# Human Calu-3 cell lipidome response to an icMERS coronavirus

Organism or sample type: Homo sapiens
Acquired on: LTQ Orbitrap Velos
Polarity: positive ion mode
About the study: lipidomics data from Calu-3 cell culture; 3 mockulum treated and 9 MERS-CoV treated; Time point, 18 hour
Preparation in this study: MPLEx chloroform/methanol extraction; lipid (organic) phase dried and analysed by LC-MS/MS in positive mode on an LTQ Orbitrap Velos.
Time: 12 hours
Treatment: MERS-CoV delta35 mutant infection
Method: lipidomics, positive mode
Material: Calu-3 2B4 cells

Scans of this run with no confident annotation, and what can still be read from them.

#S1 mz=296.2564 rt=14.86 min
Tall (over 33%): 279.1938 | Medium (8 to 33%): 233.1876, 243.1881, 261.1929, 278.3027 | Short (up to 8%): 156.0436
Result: The ion is C18H34NO2+. This scan alone may not settle the call. Much of the strong signal is not assigned to this ion.

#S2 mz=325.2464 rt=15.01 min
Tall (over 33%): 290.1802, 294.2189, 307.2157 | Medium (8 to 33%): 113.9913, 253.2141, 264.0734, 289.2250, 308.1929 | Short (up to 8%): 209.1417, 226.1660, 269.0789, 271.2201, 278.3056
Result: Tentative composition C18H33N2O3+. This ion alone may not settle the call.

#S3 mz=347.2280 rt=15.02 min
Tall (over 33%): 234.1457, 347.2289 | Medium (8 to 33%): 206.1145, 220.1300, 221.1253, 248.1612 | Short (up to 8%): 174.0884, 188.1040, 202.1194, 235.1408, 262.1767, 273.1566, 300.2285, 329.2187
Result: Main product ions: 248.1612 C13H23NNaO2+, 234.1457 C12H21NNaO2+, 220.1300 C11H19NNaO2+, 206.1145 C10H17NNaO2+. Tentative composition C18H32N2NaO3+. Confidence 0.56.

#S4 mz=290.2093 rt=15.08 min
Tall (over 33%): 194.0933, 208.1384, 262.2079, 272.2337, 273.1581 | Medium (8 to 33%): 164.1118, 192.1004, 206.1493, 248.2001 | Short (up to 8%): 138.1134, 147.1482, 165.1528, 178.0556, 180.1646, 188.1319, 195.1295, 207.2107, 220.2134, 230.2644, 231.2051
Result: Fragment formulas: 248.2001 C16H26NO+, 207.2107 C15H27+, 192.1004 C11H14NO2+. Tentative composition C18H28NO2+. Much of the strong signal is not assigned to this ion.

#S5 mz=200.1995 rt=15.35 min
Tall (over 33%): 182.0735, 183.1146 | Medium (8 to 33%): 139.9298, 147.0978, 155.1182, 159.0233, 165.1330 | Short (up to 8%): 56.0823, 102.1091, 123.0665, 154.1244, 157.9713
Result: Tentative composition C12H26NO+. Much of the strong signal is not assigned to this ion.

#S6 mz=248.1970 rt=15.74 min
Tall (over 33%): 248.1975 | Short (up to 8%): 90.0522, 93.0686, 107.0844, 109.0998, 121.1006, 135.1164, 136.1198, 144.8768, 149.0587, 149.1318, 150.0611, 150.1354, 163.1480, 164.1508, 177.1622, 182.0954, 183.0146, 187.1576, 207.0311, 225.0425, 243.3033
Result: The ion is C14H27NNaO+. This ion alone may not settle the call.

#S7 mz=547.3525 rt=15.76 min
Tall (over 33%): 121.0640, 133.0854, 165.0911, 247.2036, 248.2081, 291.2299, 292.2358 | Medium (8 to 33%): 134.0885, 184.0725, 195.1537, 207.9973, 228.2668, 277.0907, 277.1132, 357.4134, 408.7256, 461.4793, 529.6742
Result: Low-mass fragments fit 165.0911 C10H13O2+, 133.0854 C6H13O3+, 121.0640 C8H9O+.

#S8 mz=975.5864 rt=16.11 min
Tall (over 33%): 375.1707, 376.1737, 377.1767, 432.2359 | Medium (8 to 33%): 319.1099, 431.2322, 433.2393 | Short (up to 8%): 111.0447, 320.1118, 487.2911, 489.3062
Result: Tentative composition C58H87O8P2+. What was isolated is the M+2 isotope of that ion. Confidence 0.72.

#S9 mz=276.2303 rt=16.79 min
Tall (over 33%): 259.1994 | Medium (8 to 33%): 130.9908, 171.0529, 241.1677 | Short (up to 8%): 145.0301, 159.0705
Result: Tentative composition C18H30NO+. This scan alone may not settle the call. Much of the strong signal is not assigned to this ion.

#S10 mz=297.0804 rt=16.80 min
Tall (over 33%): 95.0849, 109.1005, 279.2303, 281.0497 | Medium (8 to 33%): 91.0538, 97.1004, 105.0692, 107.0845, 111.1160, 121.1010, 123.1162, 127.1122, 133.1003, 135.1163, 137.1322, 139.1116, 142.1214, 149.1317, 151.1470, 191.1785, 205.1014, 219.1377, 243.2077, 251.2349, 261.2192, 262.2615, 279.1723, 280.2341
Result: Low-mass fragments fit 139.1116 C9H15O+, 135.1163 C10H15+, 123.1162 C9H15+, 121.1010 C9H13+, 109.1005 C8H13+, 105.0692 C8H9+, 95.0849 C7H11+, 91.0538 C7H7+.

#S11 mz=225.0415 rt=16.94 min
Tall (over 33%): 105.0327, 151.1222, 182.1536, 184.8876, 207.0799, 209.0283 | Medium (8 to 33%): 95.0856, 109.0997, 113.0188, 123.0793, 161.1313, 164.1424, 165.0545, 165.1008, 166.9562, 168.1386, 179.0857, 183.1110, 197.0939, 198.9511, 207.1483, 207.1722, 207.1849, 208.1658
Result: No confident match or formula.

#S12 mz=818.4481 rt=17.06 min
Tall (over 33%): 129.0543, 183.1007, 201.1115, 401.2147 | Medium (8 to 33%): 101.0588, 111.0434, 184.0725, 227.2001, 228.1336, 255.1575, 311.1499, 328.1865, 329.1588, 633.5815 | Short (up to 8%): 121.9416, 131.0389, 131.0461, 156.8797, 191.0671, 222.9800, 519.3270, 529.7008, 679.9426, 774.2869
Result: Fragment formulas: 401.2147 C20H33O8+, 201.1115 C10H17O4+, 183.1007 C10H15O3+. Tentatively O=C1CCCCC(=O)OCCCCOC(=O)CCCCC(=O)OCCCCOC(=O)CCCCC(=O)OCCCCOC(=O)CCCCC(=O)OCCCCO1 (C40H64O16, [M+NH4]+). Confidence 0.57.
Candidates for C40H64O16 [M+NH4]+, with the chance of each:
- O=C1CCCCC(=O)OCCCCOC(=O)CCCCC(=O)OCCCCOC(=O)CCCCC(=O)OCCCCOC(=O)CCCCC(=O)OCCCCO1, p=0.57
- not listed, p=0.43

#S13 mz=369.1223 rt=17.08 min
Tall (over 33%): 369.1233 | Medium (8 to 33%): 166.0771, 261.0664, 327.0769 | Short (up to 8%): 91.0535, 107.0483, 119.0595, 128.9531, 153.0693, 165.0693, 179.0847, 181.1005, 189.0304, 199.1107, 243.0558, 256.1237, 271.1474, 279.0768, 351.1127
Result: Fragments: 327.0769 C18H16O4P+, 261.0664 C14H14O3P+. Likely formula C21H21O4P ([M+H]+, ion C21H22O4P+). Class: Organic phosphoric acids and derivatives. Confidence 0.99.
Candidates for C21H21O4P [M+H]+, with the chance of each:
- Tri-o-tolyl phosphate, Cc1ccccc1OP(=O)(Oc1ccccc1C)Oc1ccccc1C, p=0.30
- Tris(4-methylphenyl) phosphate, Cc1ccc(OP(=O)(Oc2ccc(C)cc2)Oc2ccc(C)cc2)cc1, p=0.30
- Tri-m-Tolyl Phosphate, Cc1cccc(OP(=O)(Oc2cccc(C)c2)Oc2cccc(C)c2)c1, p=0.10
- not listed, p=0.30

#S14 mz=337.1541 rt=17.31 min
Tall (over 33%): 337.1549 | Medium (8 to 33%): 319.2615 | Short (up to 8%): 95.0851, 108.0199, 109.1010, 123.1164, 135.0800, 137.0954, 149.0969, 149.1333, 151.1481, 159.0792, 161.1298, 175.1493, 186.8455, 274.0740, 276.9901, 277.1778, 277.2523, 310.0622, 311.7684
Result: Low-mass fragments fit 151.1481 C11H19+, 137.0954 C9H13O+, 135.0800 C9H11O+, 123.1164 C9H15+, 109.1010 C8H13+, 95.0851 C7H11+.

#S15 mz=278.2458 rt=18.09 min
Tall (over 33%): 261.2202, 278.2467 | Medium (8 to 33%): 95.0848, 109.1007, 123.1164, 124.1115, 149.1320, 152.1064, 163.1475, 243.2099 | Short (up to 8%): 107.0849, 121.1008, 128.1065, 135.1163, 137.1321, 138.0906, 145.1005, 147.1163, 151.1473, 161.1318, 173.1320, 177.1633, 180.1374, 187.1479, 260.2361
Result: Fragments: 261.2202 C18H29O+, 243.2099 C18H27+, 124.1115 C8H14N+. Tentatively the lipid FA 18:3 amide (C18H31NO, [M+H]+). Confidence 0.62.
